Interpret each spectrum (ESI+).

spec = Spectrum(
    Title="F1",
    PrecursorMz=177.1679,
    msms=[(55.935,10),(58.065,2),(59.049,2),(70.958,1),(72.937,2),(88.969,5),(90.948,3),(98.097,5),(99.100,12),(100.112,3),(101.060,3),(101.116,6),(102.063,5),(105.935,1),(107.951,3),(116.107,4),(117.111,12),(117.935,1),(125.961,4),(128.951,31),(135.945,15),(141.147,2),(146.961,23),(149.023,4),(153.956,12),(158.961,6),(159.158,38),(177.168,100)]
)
Best ion formula, uncertain: C9H22NO2+. The selected precursor is its M+1 isotope peak. Observed at 1.3 min.

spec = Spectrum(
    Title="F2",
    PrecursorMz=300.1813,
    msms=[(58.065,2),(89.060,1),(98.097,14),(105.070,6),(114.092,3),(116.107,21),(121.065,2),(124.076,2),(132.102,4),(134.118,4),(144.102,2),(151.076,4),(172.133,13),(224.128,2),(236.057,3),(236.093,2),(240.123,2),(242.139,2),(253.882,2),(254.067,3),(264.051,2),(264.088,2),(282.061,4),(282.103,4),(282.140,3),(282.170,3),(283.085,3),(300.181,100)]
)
Best ion formula, uncertain: C15H26NO5+. Observed at 2.1 min.
Peak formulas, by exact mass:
58.065 = C3H8N+
89.060 = C4H9O2+
98.097 = C6H12N+
105.070 = C8H9+ (loss of C7H17NO5)
114.092 = C6H12NO+ (loss of C9H14O4)
116.107 = C6H14NO+ (loss of C9H12O4)
121.065 = C8H9O+ (loss of C7H17NO4)
124.076 = C7H10NO+ (loss of C8H16O4)
132.102 = C6H14NO2+ (loss of C9H12O3)
134.118 = C6H16NO2+ (loss of C9H10O3)
144.102 = C7H14NO2+ (loss of C8H12O3)
151.076 = C9H11O2+ (loss of C6H15NO3)
172.133 = C9H18NO2+ (loss of C6H8O3)
224.128 = C12H18NO3+ (loss of C3H8O2)
240.123 = C12H18NO4+ (loss of C3H8O)
242.139 = C12H20NO4+ (loss of C3H6O)
282.170 = C15H24NO4+ (loss of H2O)
300.181 = precursor

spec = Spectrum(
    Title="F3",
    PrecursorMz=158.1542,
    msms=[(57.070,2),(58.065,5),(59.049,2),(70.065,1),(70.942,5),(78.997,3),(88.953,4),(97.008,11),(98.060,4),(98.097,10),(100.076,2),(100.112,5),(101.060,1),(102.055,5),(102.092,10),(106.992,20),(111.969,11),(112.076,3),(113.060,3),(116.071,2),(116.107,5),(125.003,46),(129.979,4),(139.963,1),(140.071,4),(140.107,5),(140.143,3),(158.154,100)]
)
Likely formula C9H19NO ([M+H]+, ion C9H20NO+). Observed at 1.3 min.

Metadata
Source given for the study: Cyanobacteria
Mass spectrometer: Q Exactive
Study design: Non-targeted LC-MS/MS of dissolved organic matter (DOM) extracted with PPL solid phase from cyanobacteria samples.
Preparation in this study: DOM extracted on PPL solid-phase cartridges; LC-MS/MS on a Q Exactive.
Material: dissolved organic matter PPL extract
Extract: PPL solid phase extraction
Data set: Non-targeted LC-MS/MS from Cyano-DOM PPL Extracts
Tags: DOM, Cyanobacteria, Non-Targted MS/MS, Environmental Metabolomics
